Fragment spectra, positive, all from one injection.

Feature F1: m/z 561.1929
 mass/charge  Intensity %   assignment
     113.021            1
     185.042            1 C6H10NaO5+
     185.056            1
     201.037            2 C6H10NaO6+
     202.060            6 C10H11NaO3+•
     203.052           24 C6H12NaO6+
     351.119            4 C19H20NaO5+
     381.129            3 C20H22NaO6+
     399.141            1 C20H24NaO7+
     543.311            1
     561.193          100 C26H34NaO12+ precursor
Interpretation: [M+Na]+ of C26H34O12; a weak lead is COc1cc(C(OC2OC(CO)C(O)C(O)C2O)C(CO)Oc2ccc(C=CCO)cc2OC)ccc1O or something close to it. Estimated probability 0.53. It comes off at 250 s.
Possible structures for C26H34O12 [M+Na]+ (probability): 0.23 COc1cc(C(OC2OC(CO)C(O)C(O)C2O)C(CO)Oc2ccc(C=CCO)cc2OC)ccc1O; 0.10 COc1ccc(C(OC2OC(CO)C(O)C(O)C2O)C(CO)Oc2ccc(C=CCO)cc2OC)cc1O; 0.06 Citrusin A, COc1cc(C=CCO)ccc1OC(CO)C(O)c1ccc(OC2OC(CO)C(O)C(O)C2O)c(OC)c1; 0.05 COc1cc(C(O)C(COC2OC(CO)C(O)C(O)C2O)Oc2ccc(C=CCO)cc2OC)ccc1O; 0.56 other

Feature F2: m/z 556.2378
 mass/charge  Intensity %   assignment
     119.049            9     C8H7O+
     131.049           19     C9H7O+
     133.064            7     C9H9O+
     137.059           95    C8H9O2+
     147.043           10    C9H7O2+
     151.075           12   C9H11O2+
     161.060          100   C10H9O2+
     163.075           35  C10H11O2+
     175.075           31  C11H11O2+
     179.069           18  C10H11O3+
     186.174            4
     187.075           47  C12H11O2+
     217.086           10  C13H13O3+
     251.106           16  C17H15O2+
     279.102           44  C18H15O3+
     291.101           14  C19H15O3+
     309.111           19
     311.127           83
     323.126            7
     341.141            4
     395.831            5
     521.894            4
Interpretation: [M+NH4]+ of C26H34O12; a weak lead is COc1cc(C(OC2OC(CO)C(O)C(O)C2O)C(CO)Oc2ccc(C=CCO)cc2OC)ccc1O or something close to it. Estimated probability 0.53. It comes off at 251 s.
Possible structures for C26H34O12 [M+NH4]+ (probability): 0.30 Citrusin A, COc1cc(C=CCO)ccc1OC(CO)C(O)c1ccc(OC2OC(CO)C(O)C(O)C2O)c(OC)c1; 0.13 COc1ccc(C(OC2OC(CO)C(O)C(O)C2O)C(CO)Oc2ccc(C=CCO)cc2OC)cc1O; 0.11 COc1cc(C(OC2OC(CO)C(O)C(O)C2O)C(CO)Oc2ccc(C=CCO)cc2OC)ccc1O; 0.07 COc1cc(C(O)C(CO)Oc2ccc(C=CCOC3OC(CO)C(O)C(O)C3O)cc2OC)ccc1O; 0.07 COc1cc(C(O)C(COC2OC(CO)C(O)C(O)C2O)Oc2ccc(C=CCO)cc2OC)ccc1O; 0.32 other

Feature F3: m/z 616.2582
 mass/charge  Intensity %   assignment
      85.029            2
      91.860            1
      93.034            4     C6H5O+
     121.064            2
     125.059            1
     127.038            1
     145.050            2
     149.059           10    C9H9O2+
     153.091            6   C9H13O2+
     161.059            7   C10H9O2+
     167.070            6   C9H11O3+
     177.054           15   C10H9O3+
     181.085           19  C10H13O3+
     191.070            3
     193.085           16  C11H13O3+
     209.080          100  C11H13O4+
     211.097            2
     335.259            2
     401.155            2
     419.162            2
Interpretation: [M+NH4]+ of C28H38O14; a weak lead is COc1cc(C=CCO)cc(OC)c1OC(CO)C(O)c1cc(OC)c(OC2OC(CO)C(O)C(O)C2O)c(OC)c1 or something close to it. Estimated probability 0.52. It comes off at 256 s.
Possible structures for C28H38O14 [M+NH4]+ (probability): 0.11 COc1cc(C=CCO)cc(OC)c1OC(CO)C(O)c1cc(OC)c(OC2OC(CO)C(O)C(O)C2O)c(OC)c1; 0.09 COc1cc(C(O)C(COC2OC(CO)C(O)C(O)C2O)Oc2c(OC)cc(C=CCO)cc2OC)cc(OC)c1O; 0.04 COc1cc(C(O)C(CO)Oc2c(OC)cc(C=CCOC3OC(CO)C(O)C(O)C3O)cc2OC)cc(OC)c1O; 0.03 COc1cc(C(O)C(COC2C(O)OC(CO)C(O)C2O)Oc2c(OC)cc(C=CCO)cc2OC)cc(OC)c1O; 0.73 other

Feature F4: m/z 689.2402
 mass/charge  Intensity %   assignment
      96.867            2
     106.127            2
     205.047           55 C9H10NaO4+
     249.073            4 C11H14NaO5+
     279.082            8
     374.732            2
     415.136           11 C20H24NaO8+
     427.135            3 C21H24NaO8+
     429.151           13 C21H26NaO8+
     492.159           10 C22H29NaO11+•
     493.168            4 C22H30NaO11+
     663.948            2
     689.240          100 C32H42NaO15+ precursor
Interpretation: C32H42NaO15+; most likely C32H42O15 as [M+Na]+. No structure assigned. Estimated probability 0.79. It comes off at 257 s.
Possible structures for C32H42O15 [M+Na]+ (probability): 0.13 COc1cc(C(O)C(CO)Oc2c(OC)cc(C(O)C(CO)Oc3c(OC)cc(C(O)C(O)CO)cc3OC)cc2OC)ccc1O (in silico); 0.87 other

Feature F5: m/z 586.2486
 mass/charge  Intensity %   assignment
      82.923            2
      85.029            3
      91.055            2
      93.034            4
     121.065            3
     125.060            3
     137.059            5    C8H9O2+
     149.059           12    C9H9O2+
     153.091            6   C9H13O2+
     161.060            4
     163.075            6  C10H11O2+
     177.054           20   C10H9O3+
     179.069            4
     181.085           20  C10H13O3+
     191.070            2
     193.086            4  C11H13O3+
     209.080          100  C11H13O4+
     326.936            2
     335.288            2
     339.122            3
     371.148            2
     417.741            2
Interpretation: [M+NH4]+ of C27H36O13; a weak lead is Citrusin B, COc1cc(C(O)C(CO)Oc2c(OC)cc(C=CCO)cc2OC)ccc1OC1OC(CO)C(O)C(O)C1O or something close to it. Estimated probability 0.52. It comes off at 257 s.
Possible structures for C27H36O13 [M+NH4]+ (probability): 0.30 Citrusin B, COc1cc(C(O)C(CO)Oc2c(OC)cc(C=CCO)cc2OC)ccc1OC1OC(CO)C(O)C(O)C1O; 0.11 Guaiacylglycerol beta-sinapyl ether 7-O-glucoside, COc1cc(C(OC2OC(CO)C(O)C(O)C2O)C(CO)Oc2c(OC)cc(C=CCO)cc2OC)ccc1O; 0.03 COc1cc(C(O)C(CO)Oc2c(OC)cc(C=CCOC3OC(CO)C(O)C(O)C3O)cc2OC)ccc1O; 0.56 other

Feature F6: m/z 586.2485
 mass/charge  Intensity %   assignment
      85.029            2
      93.034            5     C6H5O+
     106.042            2
     121.065            4
     125.059            2
     127.039            1
     131.049            2
     137.059            7    C8H9O2+
     149.059           14    C9H9O2+
     151.075            1
     153.091            8   C9H13O2+
     161.059            2
     163.075            9  C10H11O2+
     177.054           22   C10H9O3+
     179.070            3
     181.085           22  C10H13O3+
     191.071            2
     193.086            3
     207.101            1
     209.080          100  C11H13O4+
     339.122            5
     371.148            2
Interpretation: [M+NH4]+ of C27H36O13; a weak lead is Citrusin B, COc1cc(C(O)C(CO)Oc2c(OC)cc(C=CCO)cc2OC)ccc1OC1OC(CO)C(O)C(O)C1O or something close to it. Estimated probability 0.52. It comes off at 259 s.
Possible structures for C27H36O13 [M+NH4]+ (probability): 0.30 Citrusin B, COc1cc(C(O)C(CO)Oc2c(OC)cc(C=CCO)cc2OC)ccc1OC1OC(CO)C(O)C(O)C1O; 0.11 Guaiacylglycerol beta-sinapyl ether 7-O-glucoside, COc1cc(C(OC2OC(CO)C(O)C(O)C2O)C(CO)Oc2c(OC)cc(C=CCO)cc2OC)ccc1O; 0.03 COc1cc(C(O)C(CO)Oc2c(OC)cc(C=CCOC3OC(CO)C(O)C(O)C3O)cc2OC)ccc1O; 0.56 other

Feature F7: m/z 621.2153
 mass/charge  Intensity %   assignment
      71.050            3     C4H7O+
      85.029            3    C4H5O2+
     185.042            3 C6H10NaO5+
     201.037            7 C6H10NaO6+
     203.052            8 C6H12NaO6+
     215.068            3 C11H12NaO3+
     224.081            2 C13H13NaO2+•
     232.070           18 C11H13NaO4+•
     233.079            7 C11H14NaO4+
     309.075            2
     319.106            4
     335.228            3
     339.086           17
     363.085            3
     394.123            4 C17H23NaO9+•
     411.139            9
     417.178            9 C19H29O10+
     423.105            2
     428.178            3
     441.116            6 C21H22NaO9+
     520.490            2
     621.214          100 C28H38NaO14+ precursor
Interpretation: Ion formula probably C28H38NaO14+. This scan alone may not settle the call. Estimated probability 0.89. It comes off at 259 s.

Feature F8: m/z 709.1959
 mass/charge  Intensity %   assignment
      85.029           25    C4H5O2+
      91.040            2
      97.029           35    C5H5O2+
      99.044            3
     115.039           20    C5H7O3+
     127.039           27    C6H7O3+
     133.049            5    C5H9O4+
     145.049           15    C6H9O4+
     259.081            8  C11H15O7+
     271.059           12  C15H11O5+
     277.092            5  C11H17O8+
     283.059            4  C16H11O5+
     295.061            5  C17H11O5+
     313.070           35  C17H13O6+
     337.068            7
     343.083            2
     367.080            6  C20H15O7+
     379.080            4
     397.092           15  C21H17O8+
     415.102           26  C21H19O9+
     433.112          100 C21H21O10+
     709.195            3 C32H37O18+ precursor
Interpretation: Ion formula probably C32H37O18+. Estimated probability 0.54. It comes off at 259 s.

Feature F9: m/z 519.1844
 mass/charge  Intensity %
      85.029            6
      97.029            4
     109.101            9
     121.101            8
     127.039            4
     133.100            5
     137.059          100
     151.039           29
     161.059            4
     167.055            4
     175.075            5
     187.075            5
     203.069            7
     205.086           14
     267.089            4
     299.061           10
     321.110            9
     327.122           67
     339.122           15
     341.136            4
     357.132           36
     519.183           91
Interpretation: Precursor loses C6H10O5 to 357.132, C6H12O6 to 339.122. Small ions: 121.101 C9H13+, 109.101 C8H13+, 85.029 C4H5O2+. Ranked ion formulas (unconfirmed): C24H32NaO11+ (91% of fragment height). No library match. It comes off at 260 s.

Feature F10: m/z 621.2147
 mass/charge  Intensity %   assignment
      85.029            3
     129.073            2
     201.036            6 C6H10NaO6+
     203.054            3
     215.067            2
     232.070           16 C11H13NaO4+•
     233.077            7 C11H14NaO4+
     297.075            7
     309.076           14  C18H13O5+
     321.076            4  C19H13O5+
     335.316            3
     339.086          100
     363.084           20
     393.096            8
     405.096            9
     411.140            5 C21H24NaO7+
     423.106           17
     441.116           35 C21H22NaO9+
     459.126           16 C21H24NaO10+
     621.213           68 C28H38NaO14+ precursor
Interpretation: Ion formula probably C28H38NaO14+. This scan alone may not settle the call. Estimated probability 0.73. It comes off at 260 s.
Possible structures for C28H38O14 [M+Na]+ (probability): 0.08 COc1cc(C(O)C(COC2OC(CO)C(O)C(O)C2O)Oc2c(OC)cc(CC=CO)cc2OC)cc(OC)c1O; 0.06 COc1cc(C(O)C(COC2OC(CO)C(O)C(O)C2O)Oc2c(OC)cc(C=CCO)cc2OC)cc(OC)c1O; 0.04 COc1cc(C(O)C(COC2C(O)OC(CO)C(O)C2O)Oc2c(OC)cc(C=CCO)cc2OC)cc(OC)c1O; 0.82 other

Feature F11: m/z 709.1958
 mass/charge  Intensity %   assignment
      85.029           25    C4H5O2+
      91.039            2
      97.029           37    C5H5O2+
      99.045            4    C5H7O2+
     109.029            2
     115.039           19    C5H7O3+
     127.039           35    C6H7O3+
     133.049            4    C5H9O4+
     145.049           11    C6H9O4+
     259.081            7  C11H15O7+
     271.059           11  C15H11O5+
     277.091            6  C11H17O8+
     283.059            4  C16H11O5+
     295.059            6  C17H11O5+
     313.070           35  C17H13O6+
     337.070            6  C19H13O6+
     367.080            4  C20H15O7+
     379.080            4  C21H15O7+
     397.091           13  C21H17O8+
     415.101           28  C21H19O9+
     433.112          100 C21H21O10+
     709.195            2 C32H37O18+ precursor
Interpretation: Ion formula probably C32H37O18+. Estimated probability 0.54. It comes off at 261 s.

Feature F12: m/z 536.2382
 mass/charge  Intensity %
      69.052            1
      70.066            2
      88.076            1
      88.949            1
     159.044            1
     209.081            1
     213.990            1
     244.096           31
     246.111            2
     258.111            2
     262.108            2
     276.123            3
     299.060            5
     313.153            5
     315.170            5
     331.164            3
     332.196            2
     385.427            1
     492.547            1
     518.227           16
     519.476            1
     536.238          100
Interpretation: Precursor loses H2O to 518.227. Ranked ion formulas (unconfirmed): C25H40NNaO8P+ (89% of fragment height); C29H34N3O7+ (83% of fragment height). If right, neutral C25H40NO8P, [M+Na]+. Assuming C25H40NNaO8P+: fragment formulas: 518.227 C25H38NNaO7P+, 332.196 C14H32NNaO4P+, 331.164 C14H29NaO5P+, 315.170 C14H29NaO4P+, 313.153 C14H27NaO4P+, 276.123 C15H18NO4+, 262.108 C14H16NO4+, 244.096 C14H14NO3+, 70.066 C4H8N+. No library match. It comes off at 261 s.

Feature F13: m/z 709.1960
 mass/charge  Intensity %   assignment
      85.029           21    C4H5O2+
      97.029           28    C5H5O2+
      99.045            3
     115.039           13    C5H7O3+
     127.039           25    C6H7O3+
     133.049            4
     140.067            3
     145.049           10    C6H9O4+
     259.082            6  C11H15O7+
     271.060           13  C15H11O5+
     277.091            3
     283.060            4  C16H11O5+
     295.060            5  C17H11O5+
     313.070           41  C17H13O6+
     325.071            2
     337.070           14  C19H13O6+
     367.081            6  C20H15O7+
     379.082            5  C21H15O7+
     397.091           10  C21H17O8+
     415.101           28  C21H19O9+
     421.089            3
     433.112          100 C21H21O10+
Interpretation: Ion formula probably C32H37O18+. Estimated probability 0.54. It comes off at 262 s.

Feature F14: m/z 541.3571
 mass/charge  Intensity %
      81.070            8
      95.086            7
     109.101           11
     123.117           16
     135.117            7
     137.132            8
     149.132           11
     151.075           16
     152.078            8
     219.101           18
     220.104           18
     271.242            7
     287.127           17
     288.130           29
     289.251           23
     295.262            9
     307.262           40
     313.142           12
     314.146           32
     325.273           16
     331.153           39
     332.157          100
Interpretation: Ion formula probably C26H53O11+. This scan alone may not settle the call. Some main peaks are unassigned, so the spectrum may be mixed. It comes off at 263 s.

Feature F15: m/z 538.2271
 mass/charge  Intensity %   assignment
      85.029            3
     137.059          100    C8H9O2+
     149.059            5    C9H9O2+
     161.059           25   C10H9O2+
     163.075            2
     175.075           40  C11H11O2+
     179.070            3
     187.075            9  C12H11O2+
     193.086            8  C11H13O3+
     199.075            3
     205.085           10  C12H13O3+
     217.085            3
     235.095            3
     251.106            5  C17H15O2+
     279.101           20  C18H15O3+
     291.101            8  C19H15O3+
     311.127           73  C19H19O4+
     323.127           27
     329.138           13  C19H21O5+
     341.137           25  C20H21O5+
     359.147            4
     520.237            2
Interpretation: [M+NH4]+ of C26H32O11; a weak lead is COc1cc(C2Oc3c(OC)cc(C=CCO)cc3C2COC2OC(CO)C(O)C(O)C2O)ccc1O or something close to it. Class: 2-arylbenzofuran flavonoids. Estimated probability 0.51. It comes off at 264 s.
Possible structures for C26H32O11 [M+NH4]+ (probability): 0.30 Dehydrodiconiferyl alcohol 4-O-beta-D-glucopyranoside, COc1cc(C2Oc3c(OC)cc(C=CCO)cc3C2CO)ccc1OC1OC(CO)C(O)C(O)C1O; 0.05 COc1cc(C2Oc3c(OC)cc(C=CCO)cc3C2COC2OC(CO)C(O)C(O)C2O)ccc1O; 0.05 COc1cc(C2Oc3c(OC)cc(C=CCOC4OC(CO)C(O)C(O)C4O)cc3C2CO)ccc1O; 0.60 other

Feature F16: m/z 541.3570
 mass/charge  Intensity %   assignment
      81.070           19      C6H9+
      95.086           18     C7H11+
     109.101           20     C8H13+
     111.080           10    C7H11O+
     121.101            9     C9H13+
     123.117           39     C9H15+
     135.117           11    C10H15+
     137.132           20    C10H17+
     149.132           24    C11H17+
     151.111           10   C10H15O+
     153.127           12   C10H17O+
     171.137            9  C10H19O2+
     187.133           13  C10H19O3+
     219.101           57  C13H15O3+
     220.104           51
     271.242           10    C20H31+
     277.252           23   C19H33O+
     289.252           53   C20H33O+
     295.263           14  C19H35O2+
     307.262          100
     325.273           37
     332.157           12
Interpretation: Ion formula probably C26H53O11+. This scan alone may not settle the call. Estimated probability 0.69. It comes off at 266 s.

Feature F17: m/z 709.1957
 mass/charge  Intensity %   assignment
      61.029            2
      69.034            1
      85.029           10    C4H5O2+
      91.039            3
      97.029            7    C5H5O2+
     109.028            1
     115.039            4    C5H7O3+
     127.039            5    C6H7O3+
     145.049            5    C6H9O4+
     163.059            1
     259.080            2
     271.059            9  C15H11O5+
     283.059            5  C16H11O5+
     295.059            6  C17H11O5+
     313.070           40  C17H13O6+
     337.070            9  C19H13O6+
     343.080            3
     367.080            6  C20H15O7+
     379.080            4  C21H15O7+
     397.091           16  C21H17O8+
     415.101           26  C21H19O9+
     433.112          100 C21H21O10+
Interpretation: Ion formula probably C32H37O18+. Estimated probability 0.54. It comes off at 266 s.

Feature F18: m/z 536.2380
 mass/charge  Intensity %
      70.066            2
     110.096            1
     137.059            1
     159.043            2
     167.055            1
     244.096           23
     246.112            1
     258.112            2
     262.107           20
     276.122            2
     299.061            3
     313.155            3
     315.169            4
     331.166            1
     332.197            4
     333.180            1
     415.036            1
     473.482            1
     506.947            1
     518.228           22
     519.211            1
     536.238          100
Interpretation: Precursor loses H2O to 518.228. Ranked ion formulas (unconfirmed): C25H40NNaO8P+ (95% of fragment height); C29H34N3O7+ (90% of fragment height). If right, neutral C25H40NO8P, [M+Na]+. Assuming C25H40NNaO8P+: assigned ions: 518.228 C25H38NNaO7P+, 315.169 C14H29NaO4P+, 313.155 C14H27NaO4P+, 262.107 C14H16NO4+, 258.112 C15H16NO3+, 246.112 C14H16NO3+, 244.096 C14H14NO3+, 159.043 C10H7O2+, 110.096 C7H12N+, 70.066 C4H8N+. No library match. It comes off at 267 s.

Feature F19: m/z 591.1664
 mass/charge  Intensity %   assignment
      83.011            4  C2H4NaO2+
      95.011            4
      96.019            3
     112.014            3
     113.021           10  C3H6NaO3+
     185.041           11 C6H10NaO5+
     201.036           72 C6H10NaO6+
     202.060            4
     203.052           50 C6H12NaO6+
     215.068            3
     217.048            3
     232.070           94 C11H13NaO4+•
     233.078           50 C11H14NaO4+
     249.053            3
     321.059            5 C13H14NaO8+
     329.086            4
     347.094          100 C12H20NaO10+
     365.105           12 C12H22NaO11+
     381.130           55 C20H22NaO6+
     411.140            9 C21H24NaO7+
     483.109            9
     547.183            6
Interpretation: Ion formula probably C26H32NaO14+. This scan alone may not settle the call. Estimated probability 0.87. It comes off at 267 s.
Possible structures for C26H32O14 [M+Na]+ (probability): 0.11 OCC1OC(OCC2OC(Oc3c(O)cc(O)cc3C=Cc3ccc(O)cc3)C(O)C(O)C2O)C(O)C(O)C1O; 0.03 CC1OC(OC2C(O)OC(CO)C(O)C2O)C(O)(Oc2cccc(O)c2C(=O)OCc2ccccc2)C(O)C1O; 0.86 other

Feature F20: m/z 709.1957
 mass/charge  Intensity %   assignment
      61.029            1
      69.034            1
      85.029           10    C4H5O2+
      91.039            3
      97.029            6    C5H5O2+
     109.029            1
     115.039            3
     127.039            4    C6H7O3+
     145.049            4    C6H9O4+
     259.081            1
     271.059            8  C15H11O5+
     283.059            4
     295.060            5  C17H11O5+
     313.070           37  C17H13O6+
     337.070            8  C19H13O6+
     343.081            2
     351.086            2
     367.080            6  C20H15O7+
     379.080            3
     397.091           14  C21H17O8+
     415.101           25  C21H19O9+
     433.112          100 C21H21O10+
Interpretation: Ion formula probably C32H37O18+. Estimated probability 0.54. It comes off at 267 s.

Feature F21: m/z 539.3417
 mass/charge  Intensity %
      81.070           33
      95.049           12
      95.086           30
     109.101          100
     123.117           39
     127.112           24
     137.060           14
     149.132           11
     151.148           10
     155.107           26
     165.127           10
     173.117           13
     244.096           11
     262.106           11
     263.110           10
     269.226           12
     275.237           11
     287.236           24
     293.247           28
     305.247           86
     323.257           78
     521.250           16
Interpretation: Small ions: 151.148 C11H19+, 127.112 C8H15O+, 123.117 C9H15+, 109.101 C8H13+, 95.086 C7H11+, 95.049 C6H7O+, 81.070 C6H9+. Formula: undetermined. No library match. It comes off at 268 s.

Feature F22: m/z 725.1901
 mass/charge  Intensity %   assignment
      85.029            6    C4H5O2+
      90.883            1
      91.039            2
      97.029            3
     115.039            2
     127.039            5    C6H7O3+
     145.049            7    C6H9O4+
     259.082            2
     287.055            9  C15H11O6+
     299.054            4
     311.054            4
     329.065           50  C17H13O7+
     353.063            9
     371.076            2
     383.074            4
     395.074            3
     413.086           12  C21H17O9+
     431.097           28 C21H19O10+
     433.110            3
     449.107          100 C21H21O11+
     605.150            4
     725.197            2 C32H37O19+ precursor
Interpretation: Ion formula probably C32H37O19+. Estimated probability 0.84. It comes off at 268 s.

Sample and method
Organism or sample type: Celtis occidentalis
MS platform: Orbitrap Fusion
Study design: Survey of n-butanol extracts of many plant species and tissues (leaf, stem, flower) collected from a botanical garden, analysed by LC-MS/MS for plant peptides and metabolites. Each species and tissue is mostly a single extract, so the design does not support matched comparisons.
Setting: botanical garden, adult live plants
Material: leaf
Data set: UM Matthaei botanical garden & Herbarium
Tags: Plant peptides
